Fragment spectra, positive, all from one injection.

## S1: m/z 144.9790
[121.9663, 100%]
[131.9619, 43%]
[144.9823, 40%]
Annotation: Likely inorganic or metal-containing ion. A better scan would help confirm this. (p = 0.62). tR 630 s.

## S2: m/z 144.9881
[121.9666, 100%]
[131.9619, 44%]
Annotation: Likely inorganic or metal-containing ion. (p = 0.80). tR 622 s.

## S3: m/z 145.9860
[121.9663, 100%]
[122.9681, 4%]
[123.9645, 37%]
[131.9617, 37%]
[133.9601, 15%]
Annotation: Likely inorganic or metal-containing ion. (p = 0.80). tR 613 s.

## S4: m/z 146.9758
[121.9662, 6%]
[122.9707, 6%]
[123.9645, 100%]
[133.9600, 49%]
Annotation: Likely inorganic or metal-containing ion. (p = 0.80). tR 616 s.

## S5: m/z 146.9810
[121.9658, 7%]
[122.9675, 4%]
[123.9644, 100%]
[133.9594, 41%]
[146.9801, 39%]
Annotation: Likely inorganic or metal-containing ion. (p = 0.80). tR 602 s.

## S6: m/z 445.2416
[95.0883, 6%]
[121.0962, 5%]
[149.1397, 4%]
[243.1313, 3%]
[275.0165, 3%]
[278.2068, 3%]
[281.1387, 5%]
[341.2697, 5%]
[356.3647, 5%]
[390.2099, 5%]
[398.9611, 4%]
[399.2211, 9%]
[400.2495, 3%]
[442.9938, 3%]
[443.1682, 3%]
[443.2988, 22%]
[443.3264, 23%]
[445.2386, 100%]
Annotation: By mass alone: 149.1397 C5H17N4O+, 121.0962 C4H13N2O2+. Formula: undetermined. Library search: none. tR 620 s.

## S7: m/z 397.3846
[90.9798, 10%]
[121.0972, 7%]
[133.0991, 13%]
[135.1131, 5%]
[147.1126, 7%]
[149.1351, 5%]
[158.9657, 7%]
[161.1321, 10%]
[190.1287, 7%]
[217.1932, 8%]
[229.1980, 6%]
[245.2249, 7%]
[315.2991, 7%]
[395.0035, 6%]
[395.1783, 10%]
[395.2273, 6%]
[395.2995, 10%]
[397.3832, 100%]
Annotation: Ion formula C29H49+; adduct and structure open. A better scan would help confirm this. tR 614 s.

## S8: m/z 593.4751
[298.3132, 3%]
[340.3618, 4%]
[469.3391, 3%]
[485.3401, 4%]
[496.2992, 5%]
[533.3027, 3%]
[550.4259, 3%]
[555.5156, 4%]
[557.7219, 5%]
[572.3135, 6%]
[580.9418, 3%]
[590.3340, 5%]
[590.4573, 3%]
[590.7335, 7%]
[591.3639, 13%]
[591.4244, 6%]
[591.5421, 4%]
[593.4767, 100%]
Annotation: Ion formula probably C36H65O6+. A better scan would help confirm this. tR 615 s.

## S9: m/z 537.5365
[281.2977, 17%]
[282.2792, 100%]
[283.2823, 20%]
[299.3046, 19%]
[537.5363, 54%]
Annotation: C34H69N2O2+; most likely C34H68N2O2 as [M+H]+. No structure assigned. A better scan would help confirm this. (p = 0.93). tR 629 s.
Possible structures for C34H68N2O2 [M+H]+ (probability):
N-[2-(hexadecanoylamino)ethyl]hexadecanamide, CCCCCCCCCCCCCCCC(=O)NCCNC(=O)CCCCCCCCCCCCCCC, p=0.45
other, p=0.55

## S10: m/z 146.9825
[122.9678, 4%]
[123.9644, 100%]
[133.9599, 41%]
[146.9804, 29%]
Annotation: Likely inorganic or metal-containing ion. (p = 0.80). tR 618 s.

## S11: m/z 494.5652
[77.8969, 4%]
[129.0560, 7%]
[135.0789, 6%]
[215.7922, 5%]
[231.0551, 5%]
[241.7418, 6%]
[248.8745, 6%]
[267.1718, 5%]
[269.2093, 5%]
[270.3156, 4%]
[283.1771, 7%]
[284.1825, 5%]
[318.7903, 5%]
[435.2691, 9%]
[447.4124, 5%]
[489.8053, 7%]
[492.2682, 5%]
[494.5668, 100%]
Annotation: Ion formula probably C34H72N+. A better scan would help confirm this. tR 624 s.

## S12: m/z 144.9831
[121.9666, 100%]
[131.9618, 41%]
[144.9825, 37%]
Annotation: Ion formula probably C5H2N2NaS+. A better scan would help confirm this. Some main peaks are unassigned, so the spectrum may be mixed. tR 603 s.

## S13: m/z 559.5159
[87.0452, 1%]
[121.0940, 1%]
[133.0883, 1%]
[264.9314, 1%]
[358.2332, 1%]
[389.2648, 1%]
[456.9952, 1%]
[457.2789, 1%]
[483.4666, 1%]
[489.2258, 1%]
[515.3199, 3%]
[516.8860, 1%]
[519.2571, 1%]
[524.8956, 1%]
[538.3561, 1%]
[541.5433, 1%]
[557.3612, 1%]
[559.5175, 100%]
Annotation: Ion formula probably C34H68N2NaO2+. Another ion of the same compound would help confirm this. tR 628 s.

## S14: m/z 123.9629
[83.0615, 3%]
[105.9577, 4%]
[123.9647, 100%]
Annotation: Likely inorganic or metal-containing ion. A better scan would help confirm this. (p = 0.72). tR 622 s.

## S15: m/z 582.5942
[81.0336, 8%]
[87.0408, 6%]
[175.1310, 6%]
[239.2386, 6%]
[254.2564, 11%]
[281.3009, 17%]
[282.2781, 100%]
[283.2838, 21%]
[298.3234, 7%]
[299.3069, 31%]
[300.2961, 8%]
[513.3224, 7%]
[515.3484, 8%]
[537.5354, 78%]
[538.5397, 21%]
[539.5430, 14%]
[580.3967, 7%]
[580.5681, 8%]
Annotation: Losses from the precursor: C2H7N to 537.5354. [M+NH4]+ of C36H72N2O2; probably N-[2-(hexadecanoylamino)ethyl]octadecanamide, CCCCCCCCCCCCCCCCCC(=O)NCCNC(=O)CCCCCCCCCCCCCCC or a near isomer. (p = 0.71). tR 630 s.
Possible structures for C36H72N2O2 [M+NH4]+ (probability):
N-[2-(hexadecanoylamino)ethyl]octadecanamide, CCCCCCCCCCCCCCCCCC(=O)NCCNC(=O)CCCCCCCCCCCCCCC, p=0.71
other, p=0.29

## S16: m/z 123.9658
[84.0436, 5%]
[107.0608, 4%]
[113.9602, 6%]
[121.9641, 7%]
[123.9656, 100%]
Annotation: Likely inorganic or metal-containing ion. A better scan would help confirm this. (p = 0.66). tR 614 s.

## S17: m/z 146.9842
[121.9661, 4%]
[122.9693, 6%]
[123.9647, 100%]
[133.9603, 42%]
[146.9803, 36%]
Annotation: Likely inorganic or metal-containing ion. (p = 0.80). tR 610 s.

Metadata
Species: Homo sapiens
MS platform: maXis impact HD
Preparation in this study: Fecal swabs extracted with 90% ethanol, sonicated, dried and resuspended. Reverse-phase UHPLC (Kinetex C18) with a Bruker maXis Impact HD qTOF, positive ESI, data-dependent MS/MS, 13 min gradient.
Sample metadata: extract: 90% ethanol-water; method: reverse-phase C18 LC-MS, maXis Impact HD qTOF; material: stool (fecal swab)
Data set: American Gut Phase 1 - Metabolomics
